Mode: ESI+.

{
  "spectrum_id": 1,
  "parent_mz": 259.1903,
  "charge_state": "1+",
  "peaks": [[55.0543, 11, "C4H7+"], [57.0699, 11, "C4H9+"], [71.0855, 19, "C5H11+ (C9H16O4 lost)"], [82.9183, 6], [83.0492, 19, "C5H7O+ (C9H20O3 lost)"], [90.1002, 5], [92.0689, 6], [101.0596, 87, "C5H9O2+ (C9H18O2 lost)"], [111.0440, 76, "C6H7O2+ (C8H20O2 lost)"], [129.0546, 100, "C6H9O3+ (C8H18O lost)"], [143.1175, 13], [147.0651, 65, "C6H11O4+ (C8H16 lost)"], [202.0777, 18], [241.0902, 7]]
}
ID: Likely Mono(2-ethylhexyl) adipate, CCCCC(CC)COC(=O)CCCCC(=O)O or a close isomer (C14H26O4, [M+H]+). Class: Fatty Acyls. Estimated probability 0.82. RT = 400 s Energy setting: 25.
Chance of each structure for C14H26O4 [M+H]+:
- Mono(2-ethylhexyl) adipate, CCCCC(CC)COC(=O)CCCCC(=O)O (0.20)
- Diisobutyl adipate, CC(C)COC(=O)CCCCC(=O)OCC(C)C (0.04)
- none of these (0.76)

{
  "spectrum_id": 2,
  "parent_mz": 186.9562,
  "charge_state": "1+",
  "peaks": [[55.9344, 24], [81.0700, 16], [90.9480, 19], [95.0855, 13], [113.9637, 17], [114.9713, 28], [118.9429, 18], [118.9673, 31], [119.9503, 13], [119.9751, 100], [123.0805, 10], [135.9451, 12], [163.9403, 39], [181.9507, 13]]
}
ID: Reads as inorganic or metal-containing ion. Estimated probability 0.80. RT = 392 s Energy setting: 25.

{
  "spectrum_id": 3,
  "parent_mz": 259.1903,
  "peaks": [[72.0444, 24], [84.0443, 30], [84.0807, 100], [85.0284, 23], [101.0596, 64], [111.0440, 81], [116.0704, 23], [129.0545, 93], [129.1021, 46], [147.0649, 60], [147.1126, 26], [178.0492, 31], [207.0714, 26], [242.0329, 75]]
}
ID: Small ions: 129.0545 C6H9O3+, 101.0596 C5H9O2+, 85.0284 C4H5O2+, 84.0807 C5H10N+. Commonly read as 84.0807 (lysine or pipecolate immonium), though other structures fit. No formula scored well. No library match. RT = 130 s Energy setting: 25.

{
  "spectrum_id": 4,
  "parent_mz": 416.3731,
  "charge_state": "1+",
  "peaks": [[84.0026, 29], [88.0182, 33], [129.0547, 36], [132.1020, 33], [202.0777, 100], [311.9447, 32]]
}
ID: Tentative composition C24H50NO4+. RT = 212 s Energy setting: 25.

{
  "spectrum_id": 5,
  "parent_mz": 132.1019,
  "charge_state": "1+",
  "peaks": [[69.0700, 13, "C5H9+ (CH5NO2 lost)"], [70.0734, 1], [86.0965, 100, "C5H12N+ (CH2O2 lost)"], [87.0998, 10], [132.1020, 4, "C6H14NO2+ (precursor)"]]
}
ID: [M+H]+ of C6H13NO2; a weak lead is Leucine, CC(C)CC(N)C(=O)O or something close to it. Class: Carboxylic acids and derivatives. Estimated probability 0.56. RT = 197 s Energy setting: 25.
Chance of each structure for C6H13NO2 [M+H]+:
- Leucine, CC(C)CC(N)C(=O)O (0.56)
- Isoleucine, CCC(C)C(N)C(=O)O (0.08)
- none of these (0.36)

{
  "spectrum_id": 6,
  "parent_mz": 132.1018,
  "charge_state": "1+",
  "peaks": [[69.0700, 2], [86.0964, 100, "C5H12N+ (CH2O2 lost)"], [132.1019, 6, "C6H14NO2+ (precursor)"]]
}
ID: Ion C6H14NO2+, likely [M+H]+ of C6H13NO2; structure open. Estimated probability 0.99. RT = 217 s Energy setting: 25.
Chance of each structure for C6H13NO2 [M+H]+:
- Leucine, CC(C)CC(N)C(=O)O (0.47)
- Isoleucine, CCC(C)C(N)C(=O)O (0.12)
- Norleucine, CCCCC(N)C(=O)O (0.03)
- none of these (0.38)

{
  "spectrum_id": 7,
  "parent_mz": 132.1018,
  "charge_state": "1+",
  "peaks": [[69.0700, 3], [86.0964, 100, "C5H12N+ (CH2O2 lost)"], [132.1019, 6, "C6H14NO2+ (precursor)"]]
}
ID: [M+H]+ of C6H13NO2; a weak lead is Isoleucine, CCC(C)C(N)C(=O)O or something close to it. Class: Carboxylic acids and derivatives. Estimated probability 0.53. RT = 210 s Energy setting: 25.
Chance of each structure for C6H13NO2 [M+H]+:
- Isoleucine, CCC(C)C(N)C(=O)O (0.53)
- Leucine, CC(C)CC(N)C(=O)O (0.09)
- Norleucine, CCCCC(N)C(=O)O (0.03)
- none of these (0.35)

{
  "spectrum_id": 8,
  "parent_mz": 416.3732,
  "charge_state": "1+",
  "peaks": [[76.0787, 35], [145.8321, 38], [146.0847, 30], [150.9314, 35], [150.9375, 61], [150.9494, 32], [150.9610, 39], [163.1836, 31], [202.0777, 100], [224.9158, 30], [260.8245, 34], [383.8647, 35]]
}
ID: Tentative composition C24H50NO4+. A better scan would help confirm this. Much of the strong signal is not assigned to this ion. RT = 266 s Energy setting: 25.

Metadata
Species: Homo sapiens
Instrument: Thermo Fisher Scientific Orbitrap Fusion
Extract: methanol
Clinical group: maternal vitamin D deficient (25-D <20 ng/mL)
Material: infant stool
This injection: chromatography: Reversed phase; Phenomenex Luna C18 (100 mm x 1 mm, 3-micron, 100 angstrom Pore); sample source: Infant Stool MS Ionization
Study: Maternal Vitamin D Status Influences Neuroactive Metabolites in Breast Milk and Shapes the Infant Gut Metabolome
Accession: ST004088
